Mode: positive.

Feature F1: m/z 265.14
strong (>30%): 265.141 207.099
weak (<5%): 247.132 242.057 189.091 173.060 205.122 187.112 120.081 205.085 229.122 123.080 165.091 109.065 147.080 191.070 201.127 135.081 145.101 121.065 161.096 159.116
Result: Formula: undetermined. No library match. Retention time: 129 s.

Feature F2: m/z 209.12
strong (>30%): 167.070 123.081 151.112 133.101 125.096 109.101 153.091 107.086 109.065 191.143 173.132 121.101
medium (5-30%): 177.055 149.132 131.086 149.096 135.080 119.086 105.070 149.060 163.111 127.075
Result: Formula: undetermined. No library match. Retention time: 129 s.

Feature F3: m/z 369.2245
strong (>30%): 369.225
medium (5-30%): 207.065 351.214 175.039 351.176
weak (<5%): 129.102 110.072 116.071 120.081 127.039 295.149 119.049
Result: Low-mass fragments fit 129.102 C6H13N2O+, 116.071 C5H10NO2+. Formula: undetermined. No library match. Retention time: 130 s.

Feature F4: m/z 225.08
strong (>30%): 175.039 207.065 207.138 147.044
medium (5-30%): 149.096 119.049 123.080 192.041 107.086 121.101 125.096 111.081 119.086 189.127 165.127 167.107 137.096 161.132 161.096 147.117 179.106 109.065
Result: Low-mass fragments fit 149.096 C10H13O+, 123.080 C8H11O+, 119.086 C9H11+, 111.081 C7H11O+, 107.086 C8H11+. Formula: undetermined. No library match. Retention time: 130 s.

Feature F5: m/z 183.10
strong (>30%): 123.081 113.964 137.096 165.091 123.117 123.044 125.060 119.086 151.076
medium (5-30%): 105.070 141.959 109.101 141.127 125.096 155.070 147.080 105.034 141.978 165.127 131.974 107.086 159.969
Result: Low-mass fragments fit 137.096 C9H13O+, 125.060 C7H9O2+, 123.117 C9H15+, 123.081 C8H11O+, 123.044 C7H7O2+. Formula: undetermined. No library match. Retention time: 130 s.

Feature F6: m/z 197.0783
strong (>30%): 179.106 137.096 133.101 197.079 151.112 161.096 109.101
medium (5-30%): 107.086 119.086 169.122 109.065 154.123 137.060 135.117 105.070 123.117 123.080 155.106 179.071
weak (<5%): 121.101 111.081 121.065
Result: Formula: undetermined. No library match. Retention time: 131 s.

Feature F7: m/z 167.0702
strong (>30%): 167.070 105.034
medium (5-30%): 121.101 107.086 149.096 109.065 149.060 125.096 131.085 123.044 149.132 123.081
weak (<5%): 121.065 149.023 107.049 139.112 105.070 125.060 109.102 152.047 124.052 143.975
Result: Low-mass fragments fit 123.081 C8H11O+, 123.044 C7H7O2+, 121.065 C8H9O+, 109.065 C7H9O+, 107.086 C8H11+. Formula: undetermined. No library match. Retention time: 132 s.

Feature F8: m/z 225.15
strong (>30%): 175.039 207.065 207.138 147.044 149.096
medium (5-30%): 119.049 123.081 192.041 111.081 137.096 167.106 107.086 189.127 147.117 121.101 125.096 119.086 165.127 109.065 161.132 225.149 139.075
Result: Low-mass fragments fit 149.096 C10H13O+, 137.096 C9H13O+, 123.081 C8H11O+, 111.081 C7H11O+, 107.086 C8H11+. Formula: undetermined. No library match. Retention time: 133 s.

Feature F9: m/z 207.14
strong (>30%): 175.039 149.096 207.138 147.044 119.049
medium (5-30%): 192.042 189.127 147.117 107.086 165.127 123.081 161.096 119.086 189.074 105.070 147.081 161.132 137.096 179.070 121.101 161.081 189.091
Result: Low-mass fragments fit 123.081 C8H11O+, 119.086 C9H11+, 107.086 C8H11+, 105.070 C8H9+. Formula: undetermined. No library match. Retention time: 133 s.

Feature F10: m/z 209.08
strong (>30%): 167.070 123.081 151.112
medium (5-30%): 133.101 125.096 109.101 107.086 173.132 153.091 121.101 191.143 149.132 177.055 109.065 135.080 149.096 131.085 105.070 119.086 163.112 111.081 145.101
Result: Low-mass fragments fit 133.101 C10H13+, 125.096 C8H13O+, 123.081 C8H11O+, 109.101 C8H13+, 107.086 C8H11+. Formula: undetermined. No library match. Retention time: 133 s.

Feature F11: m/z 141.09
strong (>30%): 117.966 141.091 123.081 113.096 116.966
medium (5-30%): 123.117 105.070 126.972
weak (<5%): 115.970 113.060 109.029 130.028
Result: Low-mass fragments fit 123.081 C8H11O+, 113.096 C7H13O+. Formula: undetermined. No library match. Retention time: 133 s.

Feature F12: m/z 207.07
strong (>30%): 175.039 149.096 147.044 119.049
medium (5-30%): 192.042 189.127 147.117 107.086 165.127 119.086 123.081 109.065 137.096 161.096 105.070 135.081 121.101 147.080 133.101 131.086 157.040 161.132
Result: Low-mass fragments fit 135.081 C9H11O+, 133.101 C10H13+, 131.086 C10H11+, 119.086 C9H11+, 105.070 C8H9+. Formula: undetermined. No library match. Retention time: 134 s.

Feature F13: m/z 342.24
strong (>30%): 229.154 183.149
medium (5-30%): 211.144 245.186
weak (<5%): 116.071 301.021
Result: Formula: undetermined. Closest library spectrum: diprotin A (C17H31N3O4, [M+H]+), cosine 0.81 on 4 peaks; too weak to name it. Retention time: 134 s.

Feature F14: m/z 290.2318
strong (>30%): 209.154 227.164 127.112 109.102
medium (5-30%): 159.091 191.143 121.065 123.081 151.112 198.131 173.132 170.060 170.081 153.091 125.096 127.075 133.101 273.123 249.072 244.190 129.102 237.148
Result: Low-mass fragments fit 159.091 C10H11N2+, 127.112 C8H15O+. Formula: undetermined. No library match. Retention time: 135 s.

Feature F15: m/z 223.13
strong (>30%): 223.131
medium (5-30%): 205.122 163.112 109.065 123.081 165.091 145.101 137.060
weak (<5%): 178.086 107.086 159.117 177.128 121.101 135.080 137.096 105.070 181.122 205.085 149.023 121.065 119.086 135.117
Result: Formula: undetermined. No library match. Retention time: 135 s.

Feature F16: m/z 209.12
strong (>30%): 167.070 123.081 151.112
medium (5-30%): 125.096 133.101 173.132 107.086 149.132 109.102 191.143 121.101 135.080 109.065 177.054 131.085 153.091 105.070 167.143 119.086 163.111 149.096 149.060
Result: Formula: undetermined. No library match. Retention time: 135 s.

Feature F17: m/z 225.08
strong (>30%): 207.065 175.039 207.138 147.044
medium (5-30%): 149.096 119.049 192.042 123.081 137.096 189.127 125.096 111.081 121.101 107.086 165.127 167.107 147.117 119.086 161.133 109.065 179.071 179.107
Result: Low-mass fragments fit 149.096 C10H13O+, 137.096 C9H13O+, 123.081 C8H11O+, 111.081 C7H11O+, 107.086 C8H11+. Formula: undetermined. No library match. Retention time: 136 s.

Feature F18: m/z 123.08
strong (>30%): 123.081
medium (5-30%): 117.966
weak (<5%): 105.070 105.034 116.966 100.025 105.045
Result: Low-mass fragments fit 105.070 C8H9+. Formula: undetermined. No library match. Retention time: 136 s.

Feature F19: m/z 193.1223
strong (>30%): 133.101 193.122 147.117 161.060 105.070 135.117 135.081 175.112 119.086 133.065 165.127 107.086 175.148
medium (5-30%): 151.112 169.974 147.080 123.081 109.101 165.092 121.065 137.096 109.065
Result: Low-mass fragments fit 147.117 C11H15+, 135.117 C10H15+, 135.081 C9H11O+, 133.101 C10H13+, 105.070 C8H9+. Formula: undetermined. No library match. Retention time: 137 s.

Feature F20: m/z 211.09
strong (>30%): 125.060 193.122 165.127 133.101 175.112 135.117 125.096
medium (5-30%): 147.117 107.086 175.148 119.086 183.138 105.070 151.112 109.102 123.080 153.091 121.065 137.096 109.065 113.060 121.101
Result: Low-mass fragments fit 147.117 C11H15+, 135.117 C10H15+, 133.101 C10H13+, 125.096 C8H13O+, 107.086 C8H11+. Formula: undetermined. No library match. Retention time: 137 s.

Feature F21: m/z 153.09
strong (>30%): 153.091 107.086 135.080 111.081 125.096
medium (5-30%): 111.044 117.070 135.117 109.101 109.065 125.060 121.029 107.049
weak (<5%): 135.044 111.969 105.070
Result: Low-mass fragments fit 135.080 C9H11O+, 125.096 C8H13O+, 111.081 C7H11O+, 111.044 C6H7O2+, 107.086 C8H11+. Formula: undetermined. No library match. Retention time: 138 s.

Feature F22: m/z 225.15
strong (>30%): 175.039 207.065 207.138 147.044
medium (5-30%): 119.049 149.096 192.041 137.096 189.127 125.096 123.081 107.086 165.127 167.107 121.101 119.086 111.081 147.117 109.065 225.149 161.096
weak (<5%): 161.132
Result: Low-mass fragments fit 149.096 C10H13O+, 137.096 C9H13O+, 125.096 C8H13O+, 123.081 C8H11O+, 107.086 C8H11+. Formula: undetermined. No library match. Retention time: 139 s.

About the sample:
Organisms in the study include: Homo sapiens, Felis catus
Instrument: qExactive
Run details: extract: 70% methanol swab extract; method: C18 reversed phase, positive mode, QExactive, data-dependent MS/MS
Data set: Fermentation Festival Samples GNPS
